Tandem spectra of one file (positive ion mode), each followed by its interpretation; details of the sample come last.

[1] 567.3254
(70.0655) 16 <C4H8N+>
(72.0810) 7 <C4H10N+>
(84.0811) 7 <C5H10N+>
(86.0966) 26 <C5H12N+>
(110.0715) 100 <C5H8N3+>
(120.0807) 5 <C8H10N+>
(129.1022) 5
(138.0662) 15 <C6H8N3O+>
(178.1342) 36 <C10H16N3+>
(199.1804) 6 <C11H23N2O+>
(206.1292) 5 <C11H16N3O+>
(223.1558) 100 <C11H19N4O+>
(224.1592) 5
(251.1505) 64 <C12H19N4O2+>
(346.2244) 23
(364.2361) 10
(567.3257) 13 <C25H43N8O7+ precursor>
Interpretation: Best ion formula, uncertain: C25H43N8O7+. Another ion of the same compound would help confirm this. (p = 0.65). Eluted at 32 s.

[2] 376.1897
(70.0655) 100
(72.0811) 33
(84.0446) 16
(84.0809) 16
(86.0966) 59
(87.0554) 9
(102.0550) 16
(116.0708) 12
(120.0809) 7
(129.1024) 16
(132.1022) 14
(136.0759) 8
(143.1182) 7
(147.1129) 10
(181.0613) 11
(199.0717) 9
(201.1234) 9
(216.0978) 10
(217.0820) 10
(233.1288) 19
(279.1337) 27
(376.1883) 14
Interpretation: Small ions: 147.1129 C6H15N2O2+, 143.1182 C7H15N2O+, 136.0759 C8H10NO+, 132.1022 C6H14NO2+, 120.0809 C8H10N+, 116.0708 C5H10NO2+, 102.0550 C4H8NO2+, 87.0554 C3H7N2O+, 86.0966 C5H12N+, 84.0809 C5H10N+, 84.0446 C4H6NO+, 72.0811 C4H10N+, 70.0655 C4H8N+. Often a marker: 86.0966 (leucine or isoleucine immonium), 84.0809 (lysine or pipecolate immonium), 84.0446 (glutamate or glutamine fragment); isomers are possible. Formula candidates: C16H30N3O5S+ (100% of fragment height). Eluted at 33 s.

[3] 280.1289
(70.0655) 61 <C4H8N+>
(72.0811) 14 <C4H10N+>
(84.0812) 9 <C5H10N+ (C8H8N2O4 lost)>
(86.0967) 13 <C5H12N+ (C8H6N2O4 lost)>
(87.0555) 9 <C3H7N2O+ (C10H11NO3 lost)>
(88.0395) 19 <C3H6NO2+ (C10H12N2O2 lost)>
(91.0544) 8 <C7H7+ (C6H11N3O4 lost)>
(104.0529) 6
(104.1070) 6 <C5H14NO+ (C8H4N2O3 lost)>
(120.0810) 100 <C8H10N+ (C5H8N2O4 lost)>
(129.1024) 6
(132.0115) 6
(136.0759) 32 <C8H10NO+ (C5H8N2O3 lost)>
(148.0759) 11 <C9H10NO+ (C4H8N2O3 lost)>
(166.0866) 43 <C9H12NO2+ (C4H6N2O2 lost)>
(175.0870) 20 <C10H11N2O+ (C3H7NO3 lost)>
(177.1026) 7 <C10H13N2O+ (C3H5NO3 lost)>
(200.0707) 28 <C12H10NO2+ (CH8N2O2 lost)>
(221.0199) 6
(221.0918) 9 <C11H13N2O3+ (C2H5NO lost)>
(235.1074) 10 <C12H15N2O3+ (CH3NO lost)>
(246.0764) 13
Interpretation: [M+H]+ of C13H17N3O4; a weak lead is asparaginyl-phenylalanine, NC(=O)CC(N)C(=O)NC(Cc1ccccc1)C(=O)O or something close to it. (p = 0.68). Eluted at 33 s.
Chance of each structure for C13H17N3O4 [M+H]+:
- asparaginyl-phenylalanine, NC(=O)CC(N)C(=O)NC(Cc1ccccc1)C(=O)O (0.68)
- not listed (0.32)

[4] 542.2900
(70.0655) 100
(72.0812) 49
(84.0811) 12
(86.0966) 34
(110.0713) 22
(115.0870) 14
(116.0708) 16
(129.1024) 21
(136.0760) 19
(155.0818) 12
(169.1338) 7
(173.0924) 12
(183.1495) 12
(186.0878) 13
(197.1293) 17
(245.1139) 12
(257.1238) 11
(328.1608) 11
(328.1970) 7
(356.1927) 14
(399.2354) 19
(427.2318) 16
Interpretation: Small ions: 173.0924 C7H13N2O3+, 169.1338 C9H17N2O+, 155.0818 C7H11N2O2+, 136.0760 C8H10NO+, 116.0708 C5H10NO2+, 115.0870 C5H11N2O+, 110.0713 C5H8N3+, 86.0966 C5H12N+, 84.0811 C5H10N+, 72.0812 C4H10N+, 70.0655 C4H8N+. Often a marker: 136.0760 (tyrosine immonium), 110.0713 (histidine immonium), 86.0966 (leucine or isoleucine immonium); isomers are possible. Eluted at 33 s.

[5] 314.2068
(70.0655) 98 <C4H8N+>
(72.0811) 55 <C4H10N+>
(83.0606) 8 <C4H7N2+>
(84.0446) 11 <C4H6NO+>
(84.0809) 9 <C5H10N+>
(86.0966) 73 <C5H12N+>
(101.0713) 8 <C4H9N2O+>
(102.0551) 5 <C4H8NO2+>
(104.0527) 5
(110.0715) 12 <C5H8N3+>
(129.1024) 6
(130.0499) 7 <C5H8NO3+ (C10H20N2O lost)>
(136.0758) 19 <C8H10NO+ (C7H18N2O3 lost)>
(154.0977) 7 <C7H12N3O+ (C8H16O3 lost)>
(157.1338) 6 <C8H17N2O+ (C7H11NO3 lost)>
(169.1342) 16 <C9H17N2O+ (C6H11NO3 lost)>
(196.1447) 9 <C10H18N3O+ (C5H10O3 lost)>
(197.1290) 15 <C10H17N2O2+ (C5H11NO2 lost)>
(201.1229) 15 <C9H17N2O3+ (C6H11NO lost)>
(215.1395) 100 <C10H19N2O3+ (C5H9NO lost)>
(216.1426) 6
(314.2079) 17 <C15H28N3O4+ precursor>
Interpretation: Ion C15H28N3O4+, likely [M+H]+ of C15H27N3O4; structure open. (p = 0.78). Eluted at 33 s.

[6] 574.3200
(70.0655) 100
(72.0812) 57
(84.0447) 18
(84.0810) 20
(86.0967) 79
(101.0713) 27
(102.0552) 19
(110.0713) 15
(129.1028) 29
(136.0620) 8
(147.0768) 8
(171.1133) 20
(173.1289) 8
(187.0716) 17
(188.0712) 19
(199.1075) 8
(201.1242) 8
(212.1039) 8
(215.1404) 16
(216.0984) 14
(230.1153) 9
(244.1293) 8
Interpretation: Small ions: 173.1289 C8H17N2O2+, 171.1133 C8H15N2O2+, 147.0768 C5H11N2O3+, 136.0620 C5H6N5+, 110.0713 C5H8N3+, 102.0552 C4H8NO2+, 101.0713 C4H9N2O+, 86.0967 C5H12N+, 84.0810 C5H10N+, 84.0447 C4H6NO+, 72.0812 C4H10N+, 70.0655 C4H8N+. Often a marker: 86.0967 (leucine or isoleucine immonium), 84.0810 (lysine or pipecolate immonium), 84.0447 (glutamate or glutamine fragment); isomers are possible. Eluted at 34 s.

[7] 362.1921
(56.0500) 9 <C3H6N+>
(70.0655) 17 <C4H8N+>
(72.0811) 17 <C4H10N+>
(74.0603) 47 <C3H8NO+>
(84.0445) 25 <C4H6NO+>
(84.0810) 11 <C5H10N+>
(86.0966) 76 <C5H12N+>
(101.0711) 18 <C4H9N2O+>
(102.0550) 20 <C4H8NO2+>
(110.0714) 10 <C5H8N3+>
(119.0815) 14 <C4H11N2O2+>
(129.1024) 17
(132.1019) 22 <C6H14NO2+>
(140.0708) 42 <C7H10NO2+>
(159.0766) 11 <C6H11N2O3+>
(168.0656) 29 <C8H10NO3+ (C7H18N2O4 lost)>
(185.0922) 20 <C8H13N2O3+ (C7H15NO4 lost)>
(197.1286) 16 <C10H17N2O2+ (C5H11NO5 lost)>
(203.1028) 100 <C8H15N2O4+ (C7H13NO3 lost)>
(230.1134) 9 <C9H16N3O4+ (C6H12O3 lost)>
(231.0977) 55 <C9H15N2O5+ (C6H13NO2 lost)>
(243.1341) 16 <C11H19N2O4+ (C4H9NO3 lost)>
Interpretation: [M+H]+ of C15H27N3O7; a weak lead is Thr-Glu-Ile, CCC(C)C(NC(=O)C(CCC(=O)O)NC(=O)C(N)C(C)O)C(=O)O or something close to it. (p = 0.51). Eluted at 34 s.
Chance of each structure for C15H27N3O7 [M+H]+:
- Thr-Glu-Leu, CC(C)CC(NC(=O)C(CCC(=O)O)NC(=O)C(N)C(C)O)C(=O)O (0.25)
- Thr-Glu-Ile, CCC(C)C(NC(=O)C(CCC(=O)O)NC(=O)C(N)C(C)O)C(=O)O (0.09)
- not listed (0.66)

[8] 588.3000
(70.0655) 62 <C4H8N+>
(72.0812) 23 <C4H10N+>
(74.0604) 5 <C3H8NO+>
(84.0446) 12 <C4H6NO+>
(84.0810) 18 <C5H10N+>
(86.0966) 100 <C5H12N+>
(101.0709) 20 <C4H9N2O+>
(102.0552) 12 <C4H8NO2+>
(129.0660) 14 <C5H9N2O2+>
(129.1022) 19
(130.0504) 5 <C5H8NO3+>
(157.0978) 5 <C7H13N2O2+>
(171.0769) 13 <C7H11N2O3+>
(173.0924) 53 <C7H13N2O3+>
(185.0919) 10 <C8H13N2O3+>
(187.1075) 6 <C8H15N2O3+>
(201.1226) 6
(215.1397) 11 <C10H19N2O3+>
(216.0981) 5 <C8H14N3O4+>
(229.1191) 13
(260.1246) 15 <C10H18N3O5+>
(398.2033) 12
Interpretation: Best ion formula, uncertain: C24H42N7O10+. Another ion of the same compound would help confirm this. (p = 0.68). Eluted at 35 s.

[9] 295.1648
(84.0446) 9 <C4H6NO+>
(84.0810) 3
(86.0966) 100 <C5H12N+>
(120.0809) 46 <C8H10N+ (C7H13NO4 lost)>
(136.0759) 8 <C8H10NO+ (C7H13NO3 lost)>
(165.0551) 5 <C9H9O3+ (C6H14N2O lost)>
(166.0865) 11 <C9H12NO2+ (C6H11NO2 lost)>
(182.0813) 10 <C9H12NO3+ (C6H11NO lost)>
(231.1134) 7 <C13H15N2O2+ (C2H8O2 lost)>
(277.1164) 3
Interpretation: [M+H]+ of C15H22N2O4; a weak lead is H-Leu-Tyr-OH, CC(C)CC(N)C(=O)NC(Cc1ccc(O)cc1)C(=O)O or something close to it. Likely class: Carboxylic acids and derivatives. (p = 0.55). Eluted at 35 s.
Chance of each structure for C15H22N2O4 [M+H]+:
- H-Leu-Tyr-OH, CC(C)CC(N)C(=O)NC(Cc1ccc(O)cc1)C(=O)O (0.55)
- Ile-Tyr, CCC(C)C(N)C(=O)NC(Cc1ccc(O)cc1)C(=O)O (0.11)
- not listed (0.34)

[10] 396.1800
(70.0656) 19 <C4H8N+>
(72.0812) 17 <C4H10N+>
(74.0603) 7 <C3H8NO+>
(84.0445) 9 <C4H6NO+>
(84.0810) 8 <C5H10N+>
(86.0966) 25 <C5H12N+>
(88.0395) 5 <C3H6NO2+>
(102.0550) 13 <C4H8NO2+>
(110.0716) 13 <C5H8N3+>
(120.0809) 100 <C8H10N+>
(129.1025) 10
(130.0502) 6 <C5H8NO3+>
(136.0757) 19 <C8H10NO+>
(166.0865) 6 <C9H12NO2+>
(186.0919) 9 <C12H12NO+>
(213.0873) 9 <C9H13N2O4+ (C6H17NO3S lost)>
(231.0963) 9 <C13H15N2S+ (C2H15NO7 lost)>
(249.1237) 33 <C13H17N2O3+ (C2H13NO4S lost)>
(277.1186) 11 <C14H17N2O4+ (CH13NO3S lost)>
(283.1015) 7 <C14H19O4S+ (CH11N3O3 lost)>
(298.1014) 19
(396.1834) 9 <C15H30N3O7S+ precursor>
Interpretation: Best ion formula, uncertain: C15H30N3O7S+. Another ion of the same compound would help confirm this. (p = 0.59). Eluted at 35 s.

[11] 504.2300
(70.0655) 28 <C4H8N+>
(72.0812) 29 <C4H10N+>
(84.0446) 15 <C4H6NO+>
(84.0810) 18 <C5H10N+>
(86.0966) 100 <C5H12N+>
(87.0556) 6 <C3H7N2O+>
(101.0711) 10 <C4H9N2O+>
(102.0551) 11 <C4H8NO2+>
(110.0711) 8 <C5H8N3+>
(120.0809) 4
(129.0663) 7 <C5H9N2O2+>
(129.1022) 22
(133.0611) 7 <C4H9N2O3+>
(143.1178) 8 <C7H15N2O+>
(147.1132) 9 <C6H15N2O2+>
(159.0918) 5 <C10H11N2+>
(171.1133) 8 <C8H15N2O2+>
(173.0920) 10 <C7H13N2O3+>
(187.0722) 6 <C7H11N2O4+>
(199.1807) 7 <C11H23N2O+>
(201.1241) 11 <C9H17N2O3+>
(244.1660) 6 <C11H22N3O3+>
Interpretation: Best ion formula, uncertain: C20H34N5O10+. (p = 0.75). Eluted at 36 s.

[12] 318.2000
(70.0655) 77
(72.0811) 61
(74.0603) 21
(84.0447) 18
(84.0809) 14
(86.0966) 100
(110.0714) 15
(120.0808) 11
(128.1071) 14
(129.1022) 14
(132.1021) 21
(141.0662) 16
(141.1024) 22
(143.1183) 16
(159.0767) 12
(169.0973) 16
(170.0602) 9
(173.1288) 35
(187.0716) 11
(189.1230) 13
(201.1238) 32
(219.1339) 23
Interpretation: Small ions: 132.1021 C6H14NO2+, 120.0808 C8H10N+, 110.0714 C5H8N3+, 86.0966 C5H12N+, 84.0809 C5H10N+, 84.0447 C4H6NO+, 74.0603 C3H8NO+, 72.0811 C4H10N+, 70.0655 C4H8N+. Often a marker: 86.0966 (leucine or isoleucine immonium), 84.0447 (glutamate or glutamine fragment), 70.0655 (proline immonium); isomers are possible. Eluted at 36 s.

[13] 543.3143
(70.0655) 100 <C4H8N+>
(72.0811) 35 <C4H10N+>
(84.0446) 6 <C4H6NO+>
(84.0810) 17 <C5H10N+>
(86.0966) 57 <C5H12N+>
(110.0716) 17 <C5H8N3+>
(115.0866) 5 <C5H11N2O+>
(116.0706) 7 <C5H10NO2+>
(129.1025) 20
(147.0768) 14 <C5H11N2O3+>
(155.0816) 12 <C7H11N2O2+>
(169.0974) 4 <C8H13N2O2+>
(169.1344) 6 <C9H17N2O+>
(173.0924) 17 <C7H13N2O3+>
(185.1650) 19 <C10H21N2O+>
(187.1081) 4 <C8H15N2O3+>
(197.1282) 6 <C10H17N2O2+>
(199.1077) 7 <C9H15N2O3+>
(212.1033) 6 <C9H14N3O3+>
(213.0863) 4
(213.1597) 12 <C11H21N2O2+>
(217.1189) 7 <C9H17N2O4+>
Interpretation: Ion C24H43N6O8+, likely [M+H]+ of C24H42N6O8; structure open. This scan alone may not settle the call. (p = 0.88). Eluted at 36 s.
Chance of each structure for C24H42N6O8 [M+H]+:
- CCC(C)C(NC(=O)C(NC(=O)C1CCCN1)C(C)C)C(=O)NC(CO)C(=O)NC(CCC(N)=O)C(=O)O (in silico) (0.13)
- not listed (0.87)

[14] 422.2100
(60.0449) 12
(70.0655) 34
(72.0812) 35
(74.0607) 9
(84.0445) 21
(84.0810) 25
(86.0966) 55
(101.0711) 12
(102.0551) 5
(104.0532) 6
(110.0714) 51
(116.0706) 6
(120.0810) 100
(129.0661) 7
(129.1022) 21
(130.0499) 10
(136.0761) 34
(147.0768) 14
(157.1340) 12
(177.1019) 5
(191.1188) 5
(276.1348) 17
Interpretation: Small ions: 157.1340 C8H17N2O+, 147.0768 C5H11N2O3+, 136.0761 C8H10NO+, 130.0499 C5H8NO3+, 129.0661 C5H9N2O2+, 120.0810 C8H10N+, 116.0706 C5H10NO2+, 110.0714 C5H8N3+, 102.0551 C4H8NO2+, 101.0711 C4H9N2O+, 86.0966 C5H12N+, 84.0810 C5H10N+, 84.0445 C4H6NO+, 74.0607 C3H8NO+, 72.0812 C4H10N+, 70.0655 C4H8N+, 60.0449 C2H6NO+. Often a marker: 136.0761 (tyrosine immonium), 120.0810 (phenylalanine immonium), 110.0714 (histidine immonium); isomers are possible. Formula candidates: C21H32N3O4S+ (100% of fragment height). Eluted at 37 s.

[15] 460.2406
(70.0655) 14 <C4H8N+>
(72.0811) 100 <C4H10N+>
(84.0445) 11 <C4H6NO+>
(84.0810) 11 <C5H10N+>
(86.0966) 65 <C5H12N+>
(87.0554) 7 <C3H7N2O+>
(101.0709) 8 <C4H9N2O+>
(129.1023) 17
(130.0500) 9 <C5H8NO3+>
(147.0766) 20 <C5H11N2O3+>
(147.1131) 7 <C6H15N2O2+>
(169.0973) 9 <C8H13N2O2+>
(173.1287) 15 <C8H17N2O2+>
(187.1442) 16 <C9H19N2O2+>
(197.0924) 7 <C9H13N2O3+>
(201.1235) 12 <C9H17N2O3+>
(214.1190) 16 <C9H16N3O3+>
(215.1394) 11 <C10H19N2O3+>
(230.0783) 8 <C8H12N3O5+>
(246.1441) 9
(247.1296) 7 <C10H19N2O5+>
(329.1455) 8 <C13H21N4O6+ (C6H13NO2 lost)>
Interpretation: Ion C19H34N5O8+, likely [M+H]+ of C19H33N5O8; structure open. (p = 0.82). Eluted at 37 s.

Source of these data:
Organism or sample type: Mus musculus
Acquired on: Q Exactive
Extract: methanol-water (1:1)
Method: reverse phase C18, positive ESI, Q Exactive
Dataset: ABX 3D Mouse Plates 1-16
Tags: 3DMouse
Repository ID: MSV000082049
